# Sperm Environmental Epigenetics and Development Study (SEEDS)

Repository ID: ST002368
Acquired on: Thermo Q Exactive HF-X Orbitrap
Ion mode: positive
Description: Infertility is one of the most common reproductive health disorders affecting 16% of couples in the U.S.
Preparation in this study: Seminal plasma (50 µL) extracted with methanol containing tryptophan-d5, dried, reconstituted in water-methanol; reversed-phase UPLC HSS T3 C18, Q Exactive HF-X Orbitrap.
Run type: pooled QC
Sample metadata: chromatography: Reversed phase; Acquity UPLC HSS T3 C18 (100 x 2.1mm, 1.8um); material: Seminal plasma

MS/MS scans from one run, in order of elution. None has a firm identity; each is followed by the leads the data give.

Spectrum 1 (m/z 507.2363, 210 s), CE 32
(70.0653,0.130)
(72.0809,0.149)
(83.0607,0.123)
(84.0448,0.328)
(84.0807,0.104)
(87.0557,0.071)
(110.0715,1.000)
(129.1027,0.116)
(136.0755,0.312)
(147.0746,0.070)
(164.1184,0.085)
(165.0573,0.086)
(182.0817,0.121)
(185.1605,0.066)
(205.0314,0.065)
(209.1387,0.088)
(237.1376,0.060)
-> By mass alone: 164.1184 C9H14N3+, 136.0755 C8H10NO+, 129.1027 C6H13N2O+, 110.0715 C5H8N3+, 87.0557 C3H7N2O+, 84.0807 C5H10N+, 84.0448 C4H6NO+, 83.0607 C4H7N2+, 72.0809 C4H10N+, 70.0653 C4H8N+. Commonly read as 136.0755 (tyrosine immonium), 110.0715 (histidine immonium), 84.0448 (glutamate or glutamine fragment), though other structures fit. No confident formula. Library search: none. The spectrum may be mixed.

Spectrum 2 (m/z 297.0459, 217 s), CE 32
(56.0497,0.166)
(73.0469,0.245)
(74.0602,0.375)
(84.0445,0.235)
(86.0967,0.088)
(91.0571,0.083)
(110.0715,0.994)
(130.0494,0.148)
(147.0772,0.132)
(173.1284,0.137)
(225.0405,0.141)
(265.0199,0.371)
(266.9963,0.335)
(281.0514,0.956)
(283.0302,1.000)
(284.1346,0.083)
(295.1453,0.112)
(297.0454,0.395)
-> Mass differences fit CH4O to 265.0199. By mass alone: 130.0494 C5H8NO3+, 86.0967 C5H12N+, 84.0445 C4H6NO+, 74.0602 C3H8NO+, 56.0497 C3H6N+. Commonly read as 84.0445 (glutamate or glutamine fragment), though other structures fit. No confident formula. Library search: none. The spectrum may be mixed.

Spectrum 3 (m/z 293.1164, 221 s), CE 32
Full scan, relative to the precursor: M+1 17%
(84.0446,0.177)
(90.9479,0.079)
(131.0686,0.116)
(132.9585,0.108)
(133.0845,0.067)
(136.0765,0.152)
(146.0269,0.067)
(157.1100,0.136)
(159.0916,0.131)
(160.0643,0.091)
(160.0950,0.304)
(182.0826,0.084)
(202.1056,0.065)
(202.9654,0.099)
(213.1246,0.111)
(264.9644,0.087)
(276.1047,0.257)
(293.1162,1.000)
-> Ion formula C11H21N2O5S+; adduct and structure open. Another ion of the same compound would help confirm this.

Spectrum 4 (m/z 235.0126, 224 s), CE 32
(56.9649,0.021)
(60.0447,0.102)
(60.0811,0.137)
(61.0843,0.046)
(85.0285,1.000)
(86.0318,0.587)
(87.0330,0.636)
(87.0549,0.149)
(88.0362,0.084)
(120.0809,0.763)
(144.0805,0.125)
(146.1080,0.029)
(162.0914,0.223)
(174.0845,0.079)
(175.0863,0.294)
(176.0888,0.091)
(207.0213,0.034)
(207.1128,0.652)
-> By mass alone: 87.0549 C3H7N2O+, 85.0285 C4H5O2+, 60.0447 C2H6NO+. Commonly read as 85.0285 (the acylcarnitine marker), though other structures fit. No confident formula. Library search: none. The spectrum may be mixed.

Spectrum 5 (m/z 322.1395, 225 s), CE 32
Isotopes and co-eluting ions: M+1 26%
(60.0446,0.088) = C2H6NO+
(84.0804,0.033)
(95.0606,0.032)
(110.0713,0.043) = C5H8N3+
(116.0341,0.076) = C4H6NO3+
(120.0609,0.038)
(120.0809,1.000) = C8H10N+
(173.0555,0.128) = C6H9N2O4+
(195.0626,0.095)
(203.0661,0.280) = C7H11N2O5+
(207.1115,0.118)
(218.8707,0.031)
(235.1078,0.533) = C12H15N2O3+ loss of C3H5NO2
(254.1359,0.069)
(268.1732,0.024)
(277.1789,0.069)
(300.1822,0.038)
(322.1397,0.337) = C15H20N3O5+ precursor
-> Best ion formula, uncertain: C15H20N3O5+.

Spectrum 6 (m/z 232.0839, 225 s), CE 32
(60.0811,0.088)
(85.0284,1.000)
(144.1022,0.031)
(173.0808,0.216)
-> By mass alone: 85.0284 C4H5O2+, 60.0811 C3H10N+. Commonly read as 85.0284 (the acylcarnitine marker), though other structures fit. No confident formula. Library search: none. The spectrum may be mixed.

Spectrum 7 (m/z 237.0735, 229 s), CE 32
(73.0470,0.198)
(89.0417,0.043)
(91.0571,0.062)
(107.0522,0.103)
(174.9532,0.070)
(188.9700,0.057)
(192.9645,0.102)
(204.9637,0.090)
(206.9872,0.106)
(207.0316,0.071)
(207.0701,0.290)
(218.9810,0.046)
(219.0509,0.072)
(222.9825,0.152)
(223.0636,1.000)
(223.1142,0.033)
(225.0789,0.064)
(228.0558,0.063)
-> Reads as siloxane background ion. The spectrum may be mixed.

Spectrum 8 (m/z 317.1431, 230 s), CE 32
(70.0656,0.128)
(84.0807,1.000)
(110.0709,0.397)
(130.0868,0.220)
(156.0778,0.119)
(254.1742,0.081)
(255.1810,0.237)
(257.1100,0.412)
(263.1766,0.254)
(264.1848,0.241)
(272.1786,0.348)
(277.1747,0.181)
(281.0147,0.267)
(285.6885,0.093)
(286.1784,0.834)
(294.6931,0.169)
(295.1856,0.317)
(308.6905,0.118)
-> By mass alone: 130.0868 C6H12NO2+, 110.0709 C5H8N3+, 84.0807 C5H10N+, 70.0656 C4H8N+. Commonly read as 110.0709 (histidine immonium), 84.0807 (lysine or pipecolate immonium), though other structures fit. No confident formula. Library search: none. The spectrum may be mixed.

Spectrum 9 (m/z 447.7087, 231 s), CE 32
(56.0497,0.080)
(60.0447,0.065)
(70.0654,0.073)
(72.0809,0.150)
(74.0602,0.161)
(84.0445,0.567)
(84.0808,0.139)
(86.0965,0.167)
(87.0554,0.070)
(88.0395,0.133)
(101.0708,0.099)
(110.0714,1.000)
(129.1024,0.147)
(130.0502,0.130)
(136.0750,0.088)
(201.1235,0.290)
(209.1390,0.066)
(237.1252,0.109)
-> By mass alone: 130.0502 C5H8NO3+, 129.1024 C6H13N2O+, 110.0714 C5H8N3+, 101.0708 C4H9N2O+, 88.0395 C3H6NO2+, 87.0554 C3H7N2O+, 86.0965 C5H12N+, 84.0808 C5H10N+, 84.0445 C4H6NO+, 74.0602 C3H8NO+, 72.0809 C4H10N+, 70.0654 C4H8N+, 60.0447 C2H6NO+, 56.0497 C3H6N+. Commonly read as 110.0714 (histidine immonium), 86.0965 (leucine or isoleucine immonium), 84.0445 (glutamate or glutamine fragment), though other structures fit. No confident formula. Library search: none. The spectrum may be mixed.

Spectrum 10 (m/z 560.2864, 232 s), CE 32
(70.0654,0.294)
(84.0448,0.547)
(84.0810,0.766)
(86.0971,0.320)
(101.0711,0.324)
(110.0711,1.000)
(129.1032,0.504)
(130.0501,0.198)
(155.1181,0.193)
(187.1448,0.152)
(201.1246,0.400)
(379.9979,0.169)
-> By mass alone: 155.1181 C8H15N2O+, 130.0501 C5H8NO3+, 110.0711 C5H8N3+, 101.0711 C4H9N2O+, 86.0971 C5H12N+, 84.0810 C5H10N+, 84.0448 C4H6NO+, 70.0654 C4H8N+. Commonly read as 110.0711 (histidine immonium), 86.0971 (leucine or isoleucine immonium), 84.0810 (lysine or pipecolate immonium), though other structures fit. No confident formula. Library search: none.

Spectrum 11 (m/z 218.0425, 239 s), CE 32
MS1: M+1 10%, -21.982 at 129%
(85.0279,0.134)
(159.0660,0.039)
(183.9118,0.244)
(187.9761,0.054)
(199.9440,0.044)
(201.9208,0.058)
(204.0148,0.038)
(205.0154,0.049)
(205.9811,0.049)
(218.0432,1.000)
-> Ion formula C9H9NNaO4+; adduct and structure open. Another ion of the same compound would help confirm this.

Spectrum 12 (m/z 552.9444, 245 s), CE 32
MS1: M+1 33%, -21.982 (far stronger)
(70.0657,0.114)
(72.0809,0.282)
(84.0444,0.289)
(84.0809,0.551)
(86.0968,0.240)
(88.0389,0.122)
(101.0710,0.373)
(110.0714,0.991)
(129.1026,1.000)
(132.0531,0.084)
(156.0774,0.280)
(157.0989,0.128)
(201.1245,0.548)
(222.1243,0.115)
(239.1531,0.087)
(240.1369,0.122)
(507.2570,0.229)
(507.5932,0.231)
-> By mass alone: 129.1026 C6H13N2O+, 110.0714 C5H8N3+, 101.0710 C4H9N2O+, 88.0389 C3H6NO2+, 86.0968 C5H12N+, 84.0809 C5H10N+, 84.0444 C4H6NO+, 72.0809 C4H10N+, 70.0657 C4H8N+. Commonly read as 110.0714 (histidine immonium), 86.0968 (leucine or isoleucine immonium), 84.0809 (lysine or pipecolate immonium), though other structures fit. No confident formula. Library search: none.

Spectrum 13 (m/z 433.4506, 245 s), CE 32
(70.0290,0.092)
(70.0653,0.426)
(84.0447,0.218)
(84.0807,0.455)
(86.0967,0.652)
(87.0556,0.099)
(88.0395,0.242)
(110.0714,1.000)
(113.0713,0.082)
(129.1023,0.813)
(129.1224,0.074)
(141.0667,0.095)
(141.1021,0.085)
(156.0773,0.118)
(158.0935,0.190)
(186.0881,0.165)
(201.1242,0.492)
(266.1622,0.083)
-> By mass alone: 141.1021 C7H13N2O+, 129.1023 C6H13N2O+, 113.0713 C5H9N2O+, 110.0714 C5H8N3+, 88.0395 C3H6NO2+, 87.0556 C3H7N2O+, 86.0967 C5H12N+, 84.0807 C5H10N+, 84.0447 C4H6NO+, 70.0653 C4H8N+, 70.0290 C3H4NO+. Commonly read as 110.0714 (histidine immonium), 86.0967 (leucine or isoleucine immonium), 84.0807 (lysine or pipecolate immonium), though other structures fit. No confident formula. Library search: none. The spectrum may be mixed.

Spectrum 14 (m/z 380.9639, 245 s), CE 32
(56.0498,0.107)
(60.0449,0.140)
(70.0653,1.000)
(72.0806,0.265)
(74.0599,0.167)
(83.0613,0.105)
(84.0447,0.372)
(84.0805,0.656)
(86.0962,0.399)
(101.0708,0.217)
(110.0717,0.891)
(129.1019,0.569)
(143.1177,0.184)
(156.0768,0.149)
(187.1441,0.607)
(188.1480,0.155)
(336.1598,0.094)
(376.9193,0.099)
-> By mass alone: 156.0768 C6H10N3O2+, 143.1177 C7H15N2O+, 110.0717 C5H8N3+, 101.0708 C4H9N2O+, 86.0962 C5H12N+, 84.0805 C5H10N+, 84.0447 C4H6NO+, 74.0599 C3H8NO+, 72.0806 C4H10N+, 70.0653 C4H8N+, 60.0449 C2H6NO+, 56.0498 C3H6N+. Commonly read as 110.0717 (histidine immonium), 86.0962 (leucine or isoleucine immonium), 84.0805 (lysine or pipecolate immonium), though other structures fit. No confident formula. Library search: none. The spectrum may be mixed.

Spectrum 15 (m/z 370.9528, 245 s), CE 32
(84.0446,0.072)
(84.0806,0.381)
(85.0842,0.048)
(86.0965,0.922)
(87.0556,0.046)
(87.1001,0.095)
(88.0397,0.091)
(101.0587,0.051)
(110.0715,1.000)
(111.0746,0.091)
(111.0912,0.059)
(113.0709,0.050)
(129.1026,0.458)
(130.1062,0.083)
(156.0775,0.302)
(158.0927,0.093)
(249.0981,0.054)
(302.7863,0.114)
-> By mass alone: 158.0927 C6H12N3O2+, 129.1026 C6H13N2O+, 111.0912 C6H11N2+, 110.0715 C5H8N3+, 88.0397 C3H6NO2+, 86.0965 C5H12N+, 84.0806 C5H10N+, 84.0446 C4H6NO+. Commonly read as 110.0715 (histidine immonium), 86.0965 (leucine or isoleucine immonium), 84.0806 (lysine or pipecolate immonium), though other structures fit. No confident formula. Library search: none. The spectrum may be mixed.
